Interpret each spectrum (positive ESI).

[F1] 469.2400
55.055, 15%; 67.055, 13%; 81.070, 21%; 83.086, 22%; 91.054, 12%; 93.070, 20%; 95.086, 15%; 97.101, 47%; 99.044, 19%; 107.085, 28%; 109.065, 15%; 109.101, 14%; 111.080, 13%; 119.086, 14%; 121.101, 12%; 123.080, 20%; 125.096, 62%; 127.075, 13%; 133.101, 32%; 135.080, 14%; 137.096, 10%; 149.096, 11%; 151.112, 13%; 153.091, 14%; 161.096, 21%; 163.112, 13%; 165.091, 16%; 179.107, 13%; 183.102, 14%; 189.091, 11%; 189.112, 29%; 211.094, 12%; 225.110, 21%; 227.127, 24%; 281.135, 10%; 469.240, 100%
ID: C22H38NaO9+; most likely C22H38O9 as [M+Na]+. No structure assigned. This scan alone may not settle the call. Estimated probability 0.85. RT = 189 s.
Fragment ions: 469.240 precursor; 281.135 C13H22NaO5+; 227.127 C12H19O4+; 225.110 C10H18NaO4+; 211.094 C9H16NaO4+; 189.112 C9H17O4+; 189.091 C12H13O2+; 183.102 C10H15O3+; 179.107 C11H15O2+; 165.091 C10H13O2+; 163.112 C11H15O+; 161.096 C11H13O+; 153.091 C9H13O2+; 151.112 C10H15O+; 137.096 C9H13O+; 127.075 C7H11O2+; 119.086 C9H11+; 111.080 C7H11O+; 109.101 C8H13+; 109.065 C7H9O+; 107.085 C8H11+; 99.044 C5H7O2+; 97.101 C7H13+; 95.086 C7H11+; 93.070 C7H9+; 91.054 C7H7+; 83.086 C6H11+; 81.070 C6H9+; 67.055 C5H7+; 55.055 C4H7+

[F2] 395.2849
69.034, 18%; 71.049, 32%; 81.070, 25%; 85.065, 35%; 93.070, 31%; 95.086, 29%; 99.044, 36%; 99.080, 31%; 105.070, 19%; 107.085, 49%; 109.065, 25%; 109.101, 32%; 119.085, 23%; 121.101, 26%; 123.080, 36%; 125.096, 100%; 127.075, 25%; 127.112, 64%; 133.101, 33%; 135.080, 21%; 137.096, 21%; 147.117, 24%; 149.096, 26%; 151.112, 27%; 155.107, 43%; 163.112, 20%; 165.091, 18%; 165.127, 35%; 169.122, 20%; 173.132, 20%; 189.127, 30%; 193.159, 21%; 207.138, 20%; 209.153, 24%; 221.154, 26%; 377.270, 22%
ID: Small ions: 173.132 C13H17+, 147.117 C11H15+, 119.085 C9H11+, 109.101 C8H13+, 107.085 C8H11+, 105.070 C8H9+, 95.086 C7H11+, 93.070 C7H9+, 81.070 C6H9+, 71.049 C4H7O+, 69.034 C4H5O+. RT = 193 s

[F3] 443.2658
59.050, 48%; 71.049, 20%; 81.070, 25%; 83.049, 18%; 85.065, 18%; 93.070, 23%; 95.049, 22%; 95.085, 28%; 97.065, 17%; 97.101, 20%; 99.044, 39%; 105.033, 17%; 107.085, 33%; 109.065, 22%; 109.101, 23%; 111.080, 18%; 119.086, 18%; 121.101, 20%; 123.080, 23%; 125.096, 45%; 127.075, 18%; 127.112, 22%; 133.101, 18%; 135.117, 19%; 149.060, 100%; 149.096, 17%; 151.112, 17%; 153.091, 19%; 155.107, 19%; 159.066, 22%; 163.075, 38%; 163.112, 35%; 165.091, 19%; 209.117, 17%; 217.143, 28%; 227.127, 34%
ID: Ion formula probably C23H39O8+. This ion alone may not settle the call. Estimated probability 0.75. RT = 192 s.
Fragment ions: 227.127 C12H19O4+; 217.143 C11H21O4+; 209.117 C12H17O3+; 165.091 C10H13O2+; 163.112 C11H15O+; 163.075 C10H11O2+; 159.066 C7H11O4+; 155.107 C9H15O2+; 153.091 C9H13O2+; 151.112 C10H15O+; 149.060 C9H9O2+; 135.117 C10H15+; 127.112 C8H15O+; 127.075 C7H11O2+; 119.086 C9H11+; 111.080 C7H11O+; 109.101 C8H13+; 109.065 C7H9O+; 107.085 C8H11+; 105.033 C7H5O+; 99.044 C5H7O2+; 97.101 C7H13+; 97.065 C6H9O+; 95.085 C7H11+; 95.049 C6H7O+; 93.070 C7H9+; 85.065 C5H9O+; 83.049 C5H7O+; 81.070 C6H9+; 71.049 C4H7O+; 59.050 C3H7O+

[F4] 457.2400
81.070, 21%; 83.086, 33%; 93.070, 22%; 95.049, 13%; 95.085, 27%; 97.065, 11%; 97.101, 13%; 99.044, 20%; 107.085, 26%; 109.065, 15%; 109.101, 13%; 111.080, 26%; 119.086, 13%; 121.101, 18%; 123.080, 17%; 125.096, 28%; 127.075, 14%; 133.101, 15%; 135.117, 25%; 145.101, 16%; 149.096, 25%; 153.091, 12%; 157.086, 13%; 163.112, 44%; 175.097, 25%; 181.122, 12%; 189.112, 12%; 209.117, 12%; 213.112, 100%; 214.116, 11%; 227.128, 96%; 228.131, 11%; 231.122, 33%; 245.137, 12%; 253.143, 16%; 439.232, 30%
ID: Small ions: 145.101 C11H13+, 135.117 C10H15+, 119.086 C9H11+, 109.101 C8H13+, 107.085 C8H11+, 97.101 C7H13+, 95.085 C7H11+, 93.070 C7H9+, 83.086 C6H11+, 81.070 C6H9+. Formula candidates: C23H37O9+ (100% of fragment height). RT = 190 s

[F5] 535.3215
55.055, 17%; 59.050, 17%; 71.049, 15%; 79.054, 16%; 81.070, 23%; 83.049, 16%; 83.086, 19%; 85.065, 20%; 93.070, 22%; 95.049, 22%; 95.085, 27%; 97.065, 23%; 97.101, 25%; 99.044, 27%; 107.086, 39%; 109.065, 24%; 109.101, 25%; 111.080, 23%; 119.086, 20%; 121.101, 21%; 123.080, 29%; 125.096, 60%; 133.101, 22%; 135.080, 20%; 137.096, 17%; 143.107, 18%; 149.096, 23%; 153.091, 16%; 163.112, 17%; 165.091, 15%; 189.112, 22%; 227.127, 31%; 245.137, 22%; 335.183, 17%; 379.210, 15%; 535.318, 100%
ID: Small ions: 119.086 C9H11+, 109.101 C8H13+, 107.086 C8H11+, 97.101 C7H13+, 95.085 C7H11+, 93.070 C7H9+, 83.086 C6H11+, 81.070 C6H9+, 79.054 C6H7+, 71.049 C4H7O+, 59.050 C3H7O+, 55.055 C4H7+. Formula candidates: C25H47N2O10+ (100% of fragment height). RT = 190 s

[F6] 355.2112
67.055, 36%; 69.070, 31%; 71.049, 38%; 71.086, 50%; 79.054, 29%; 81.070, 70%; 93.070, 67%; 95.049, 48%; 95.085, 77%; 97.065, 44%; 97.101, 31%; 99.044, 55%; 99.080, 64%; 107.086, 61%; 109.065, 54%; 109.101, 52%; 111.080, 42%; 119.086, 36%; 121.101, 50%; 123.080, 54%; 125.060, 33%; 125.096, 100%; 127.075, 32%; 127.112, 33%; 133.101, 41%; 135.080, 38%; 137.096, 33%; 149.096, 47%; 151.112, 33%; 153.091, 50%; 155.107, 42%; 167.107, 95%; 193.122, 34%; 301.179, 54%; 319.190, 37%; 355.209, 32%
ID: C19H31O6+; most likely C19H30O6 as [M+H]+. No structure assigned. Estimated probability 0.76. RT = 193 s.
Fragment ions: 355.209 precursor; 319.190 C19H27O4+ (2 H2O lost); 301.179 C19H25O3+ (3 H2O lost); 193.122 C12H17O2+; 167.107 C10H15O2+; 155.107 C9H15O2+; 153.091 C9H13O2+; 151.112 C10H15O+; 137.096 C9H13O+; 127.112 C8H15O+; 127.075 C7H11O2+; 125.060 C7H9O2+; 119.086 C9H11+; 111.080 C7H11O+; 109.101 C8H13+; 109.065 C7H9O+; 107.086 C8H11+; 99.080 C6H11O+; 99.044 C5H7O2+; 97.101 C7H13+; 97.065 C6H9O+; 95.085 C7H11+; 95.049 C6H7O+; 93.070 C7H9+; 81.070 C6H9+; 79.054 C6H7+; 71.086 C5H11+; 71.049 C4H7O+; 69.070 C5H9+; 67.055 C5H7+

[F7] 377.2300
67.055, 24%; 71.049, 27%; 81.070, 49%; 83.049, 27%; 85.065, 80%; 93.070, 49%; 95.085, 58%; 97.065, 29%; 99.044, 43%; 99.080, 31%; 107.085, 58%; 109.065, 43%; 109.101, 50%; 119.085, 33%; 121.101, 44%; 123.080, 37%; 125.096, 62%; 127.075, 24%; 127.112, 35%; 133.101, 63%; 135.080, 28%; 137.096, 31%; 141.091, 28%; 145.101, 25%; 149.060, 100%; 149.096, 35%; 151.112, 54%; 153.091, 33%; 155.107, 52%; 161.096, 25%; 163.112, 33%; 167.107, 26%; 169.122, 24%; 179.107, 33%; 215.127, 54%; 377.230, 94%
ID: Ion formula probably C22H33O5+. This scan alone may not settle the call. Estimated probability 0.75. RT = 191 s.
Fragment ions: 377.230 precursor; 215.127 C11H19O4+; 179.107 C11H15O2+; 169.122 C10H17O2+; 167.107 C10H15O2+; 163.112 C11H15O+; 161.096 C11H13O+; 155.107 C9H15O2+; 153.091 C9H13O2+; 151.112 C10H15O+; 149.060 C9H9O2+; 145.101 C11H13+; 141.091 C8H13O2+; 137.096 C9H13O+; 127.112 C8H15O+; 127.075 C7H11O2+; 119.085 C9H11+; 109.101 C8H13+; 109.065 C7H9O+; 107.085 C8H11+; 99.080 C6H11O+; 99.044 C5H7O2+; 97.065 C6H9O+; 95.085 C7H11+; 93.070 C7H9+; 85.065 C5H9O+; 83.049 C5H7O+; 81.070 C6H9+; 71.049 C4H7O+; 67.055 C5H7+

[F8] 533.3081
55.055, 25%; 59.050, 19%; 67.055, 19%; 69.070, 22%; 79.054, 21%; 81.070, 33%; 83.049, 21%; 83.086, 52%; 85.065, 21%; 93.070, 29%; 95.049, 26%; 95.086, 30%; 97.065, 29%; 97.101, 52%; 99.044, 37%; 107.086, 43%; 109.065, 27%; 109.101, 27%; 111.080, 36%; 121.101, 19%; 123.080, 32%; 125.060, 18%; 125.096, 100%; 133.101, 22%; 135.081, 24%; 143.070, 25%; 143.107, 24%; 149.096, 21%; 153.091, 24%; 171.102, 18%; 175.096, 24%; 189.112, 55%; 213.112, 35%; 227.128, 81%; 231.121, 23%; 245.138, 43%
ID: Small ions: 109.101 C8H13+, 107.086 C8H11+, 97.101 C7H13+, 95.086 C7H11+, 93.070 C7H9+, 83.086 C6H11+, 81.070 C6H9+, 79.054 C6H7+, 69.070 C5H9+, 67.055 C5H7+, 59.050 C3H7O+, 55.055 C4H7+. Formula candidates: C30H45O8+ (100% of fragment height). RT = 192 s

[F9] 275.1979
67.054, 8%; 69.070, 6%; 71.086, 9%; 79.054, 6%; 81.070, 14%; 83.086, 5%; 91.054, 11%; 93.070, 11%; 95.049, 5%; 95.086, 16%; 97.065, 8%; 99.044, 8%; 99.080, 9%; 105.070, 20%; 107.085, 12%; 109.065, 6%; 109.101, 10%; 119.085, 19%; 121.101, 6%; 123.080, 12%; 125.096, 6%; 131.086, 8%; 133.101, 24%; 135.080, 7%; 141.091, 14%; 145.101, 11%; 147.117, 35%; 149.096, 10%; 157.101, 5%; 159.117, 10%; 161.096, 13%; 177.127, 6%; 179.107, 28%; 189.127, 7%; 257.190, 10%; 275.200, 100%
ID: Small ions: 109.101 C8H13+, 107.085 C8H11+, 95.086 C7H11+, 93.070 C7H9+, 83.086 C6H11+, 81.070 C6H9+, 79.054 C6H7+, 71.086 C5H11+, 69.070 C5H9+, 67.054 C5H7+. RT = 191 s

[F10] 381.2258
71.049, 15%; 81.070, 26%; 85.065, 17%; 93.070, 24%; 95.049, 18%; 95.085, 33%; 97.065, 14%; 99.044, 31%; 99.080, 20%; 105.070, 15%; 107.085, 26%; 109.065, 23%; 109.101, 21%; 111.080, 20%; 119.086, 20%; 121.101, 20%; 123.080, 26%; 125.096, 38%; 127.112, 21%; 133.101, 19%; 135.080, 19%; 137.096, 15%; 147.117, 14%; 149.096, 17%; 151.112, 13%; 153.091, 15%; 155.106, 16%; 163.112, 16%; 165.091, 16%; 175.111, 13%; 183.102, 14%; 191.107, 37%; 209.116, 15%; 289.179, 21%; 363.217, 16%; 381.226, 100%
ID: Ion formula probably C19H34NaO6+. This ion alone may not settle the call. Estimated probability 0.72. RT = 191 s.
Fragment ions: 381.226 precursor; 209.116 C12H17O3+; 191.107 C12H15O2+; 183.102 C10H15O3+; 175.111 C12H15O+; 165.091 C10H13O2+; 163.112 C11H15O+; 155.106 C9H15O2+; 153.091 C9H13O2+; 151.112 C10H15O+; 147.117 C11H15+; 137.096 C9H13O+; 127.112 C8H15O+; 119.086 C9H11+; 111.080 C7H11O+; 109.101 C8H13+; 109.065 C7H9O+; 107.085 C8H11+; 105.070 C8H9+; 99.080 C6H11O+; 99.044 C5H7O2+; 97.065 C6H9O+; 95.085 C7H11+; 95.049 C6H7O+; 93.070 C7H9+; 85.065 C5H9O+; 81.070 C6H9+; 71.049 C4H7O+

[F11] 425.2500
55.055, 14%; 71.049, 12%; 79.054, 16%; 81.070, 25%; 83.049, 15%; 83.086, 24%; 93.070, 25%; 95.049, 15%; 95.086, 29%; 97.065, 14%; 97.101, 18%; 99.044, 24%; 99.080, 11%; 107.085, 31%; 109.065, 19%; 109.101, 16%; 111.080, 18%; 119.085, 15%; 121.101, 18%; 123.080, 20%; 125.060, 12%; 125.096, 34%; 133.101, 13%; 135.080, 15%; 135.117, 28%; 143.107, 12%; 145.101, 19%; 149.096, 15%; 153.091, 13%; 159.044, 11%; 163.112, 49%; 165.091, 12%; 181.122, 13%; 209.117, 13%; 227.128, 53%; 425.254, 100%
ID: C21H38NaO7+; most likely C21H38O7 as [M+Na]+. No structure assigned. This scan alone may not settle the call. Estimated probability 0.71. RT = 193 s.
Fragment ions: 425.254 precursor; 227.128 C12H19O4+; 209.117 C12H17O3+; 181.122 C11H17O2+; 165.091 C10H13O2+; 163.112 C11H15O+; 159.044 C10H7O2+; 153.091 C9H13O2+; 145.101 C11H13+; 143.107 C8H15O2+; 135.117 C10H15+; 125.060 C7H9O2+; 119.085 C9H11+; 111.080 C7H11O+; 109.101 C8H13+; 109.065 C7H9O+; 107.085 C8H11+; 99.080 C6H11O+; 99.044 C5H7O2+; 97.101 C7H13+; 97.065 C6H9O+; 95.086 C7H11+; 95.049 C6H7O+; 93.070 C7H9+; 83.086 C6H11+; 83.049 C5H7O+; 81.070 C6H9+; 79.054 C6H7+; 71.049 C4H7O+; 55.055 C4H7+

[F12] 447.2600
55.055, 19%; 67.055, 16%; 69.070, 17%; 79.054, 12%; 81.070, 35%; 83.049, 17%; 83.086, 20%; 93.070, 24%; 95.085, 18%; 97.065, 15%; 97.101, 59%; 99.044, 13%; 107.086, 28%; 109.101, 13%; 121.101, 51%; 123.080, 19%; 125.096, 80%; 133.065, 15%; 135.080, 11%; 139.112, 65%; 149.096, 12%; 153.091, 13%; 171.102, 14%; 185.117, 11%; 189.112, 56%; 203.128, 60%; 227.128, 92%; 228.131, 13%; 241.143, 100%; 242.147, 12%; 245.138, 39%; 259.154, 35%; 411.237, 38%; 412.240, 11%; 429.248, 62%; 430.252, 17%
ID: Ion formula probably C22H39O9+. RT = 192 s.
Fragment ions: 429.248 C22H37O8+ (H2O lost); 411.237 C22H35O7+ (2 H2O lost); 259.154 C13H23O5+; 245.138 C12H21O5+; 241.143 C13H21O4+; 227.128 C12H19O4+; 203.128 C10H19O4+; 189.112 C9H17O4+; 185.117 C10H17O3+; 171.102 C9H15O3+; 153.091 C9H13O2+; 139.112 C9H15O+; 133.065 C9H9O+; 109.101 C8H13+; 107.086 C8H11+; 99.044 C5H7O2+; 97.101 C7H13+; 97.065 C6H9O+; 95.085 C7H11+; 93.070 C7H9+; 83.086 C6H11+; 83.049 C5H7O+; 81.070 C6H9+; 79.054 C6H7+; 69.070 C5H9+; 67.055 C5H7+; 55.055 C4H7+

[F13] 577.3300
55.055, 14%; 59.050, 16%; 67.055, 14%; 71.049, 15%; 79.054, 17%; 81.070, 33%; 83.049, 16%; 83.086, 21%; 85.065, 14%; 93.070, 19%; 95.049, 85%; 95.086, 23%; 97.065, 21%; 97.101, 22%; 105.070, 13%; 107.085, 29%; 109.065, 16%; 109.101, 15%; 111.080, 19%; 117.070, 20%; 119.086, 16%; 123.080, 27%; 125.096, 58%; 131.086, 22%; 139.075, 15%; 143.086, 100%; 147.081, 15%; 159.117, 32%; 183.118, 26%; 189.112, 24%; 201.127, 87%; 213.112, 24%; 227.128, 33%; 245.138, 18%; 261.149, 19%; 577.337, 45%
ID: Small ions: 159.117 C12H15+, 143.086 C11H11+, 131.086 C10H11+, 119.086 C9H11+, 117.070 C9H9+, 109.101 C8H13+, 107.085 C8H11+, 105.070 C8H9+, 97.101 C7H13+, 95.086 C7H11+, 93.070 C7H9+, 83.086 C6H11+, 81.070 C6H9+, 79.054 C6H7+, 71.049 C4H7O+, 67.055 C5H7+, 59.050 C3H7O+, 55.055 C4H7+. Formula candidates: C39H45O4+ (100% of fragment height). RT = 190 s

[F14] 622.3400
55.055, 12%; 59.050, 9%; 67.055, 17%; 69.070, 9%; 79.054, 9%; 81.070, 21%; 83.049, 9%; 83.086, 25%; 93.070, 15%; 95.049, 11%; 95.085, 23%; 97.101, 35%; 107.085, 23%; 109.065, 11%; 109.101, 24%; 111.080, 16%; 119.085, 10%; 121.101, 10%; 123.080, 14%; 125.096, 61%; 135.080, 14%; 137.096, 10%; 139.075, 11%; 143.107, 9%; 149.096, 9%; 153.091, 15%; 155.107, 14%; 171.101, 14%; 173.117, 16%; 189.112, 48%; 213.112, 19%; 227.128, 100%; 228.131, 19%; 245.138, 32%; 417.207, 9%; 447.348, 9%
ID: Small ions: 137.096 C9H13O+, 119.085 C9H11+, 109.101 C8H13+, 107.085 C8H11+, 97.101 C7H13+, 95.085 C7H11+, 93.070 C7H9+, 83.086 C6H11+, 81.070 C6H9+, 79.054 C6H7+, 69.070 C5H9+, 67.055 C5H7+, 59.050 C3H7O+, 55.055 C4H7+. RT = 195 s

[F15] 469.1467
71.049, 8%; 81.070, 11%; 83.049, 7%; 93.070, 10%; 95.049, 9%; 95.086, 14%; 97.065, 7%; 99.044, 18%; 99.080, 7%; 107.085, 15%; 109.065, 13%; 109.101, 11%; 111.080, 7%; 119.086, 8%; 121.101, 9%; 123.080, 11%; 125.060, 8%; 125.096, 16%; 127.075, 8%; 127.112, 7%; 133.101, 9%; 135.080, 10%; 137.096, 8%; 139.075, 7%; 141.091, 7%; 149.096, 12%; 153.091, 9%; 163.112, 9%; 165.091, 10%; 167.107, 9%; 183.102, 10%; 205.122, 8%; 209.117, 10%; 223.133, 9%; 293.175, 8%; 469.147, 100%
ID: C23H26NaO9+; most likely C23H26O9 as [M+Na]+. No structure assigned. This ion alone may not settle the call. Estimated probability 0.72. RT = 195 s.
Fragment ions: 469.147 precursor; 223.133 C13H19O3+; 209.117 C12H17O3+; 205.122 C13H17O2+; 183.102 C10H15O3+; 167.107 C10H15O2+; 165.091 C10H13O2+; 163.112 C11H15O+; 153.091 C9H13O2+; 141.091 C8H13O2+; 139.075 C8H11O2+; 137.096 C9H13O+; 127.112 C8H15O+; 127.075 C7H11O2+; 125.060 C7H9O2+; 119.086 C9H11+; 111.080 C7H11O+; 109.101 C8H13+; 109.065 C7H9O+; 107.085 C8H11+; 99.080 C6H11O+; 99.044 C5H7O2+; 97.065 C6H9O+; 95.086 C7H11+; 95.049 C6H7O+; 93.070 C7H9+; 83.049 C5H7O+; 81.070 C6H9+; 71.049 C4H7O+

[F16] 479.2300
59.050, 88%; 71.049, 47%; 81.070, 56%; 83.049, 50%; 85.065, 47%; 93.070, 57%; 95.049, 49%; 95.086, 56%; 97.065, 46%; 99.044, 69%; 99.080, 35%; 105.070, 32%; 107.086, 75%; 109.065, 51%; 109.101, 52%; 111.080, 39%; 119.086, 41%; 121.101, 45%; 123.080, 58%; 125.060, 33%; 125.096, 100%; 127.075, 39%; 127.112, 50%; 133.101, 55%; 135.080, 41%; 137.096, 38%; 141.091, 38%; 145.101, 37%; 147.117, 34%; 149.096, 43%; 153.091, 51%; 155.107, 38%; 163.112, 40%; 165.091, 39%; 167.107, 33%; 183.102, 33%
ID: Small ions: 147.117 C11H15+, 145.101 C11H13+, 119.086 C9H11+, 109.101 C8H13+, 107.086 C8H11+, 105.070 C8H9+, 95.086 C7H11+, 93.070 C7H9+, 81.070 C6H9+, 71.049 C4H7O+, 59.050 C3H7O+. Formula candidates: C25H35O9+ (100% of fragment height). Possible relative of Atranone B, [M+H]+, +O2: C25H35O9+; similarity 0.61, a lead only. RT = 190 s

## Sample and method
Organism or sample type: Homo sapiens
Instrument: Q Exactive
Method: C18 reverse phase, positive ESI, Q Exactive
Extract: ethanol-water (9:1)
Time: day 8
Material: oral cavity swab
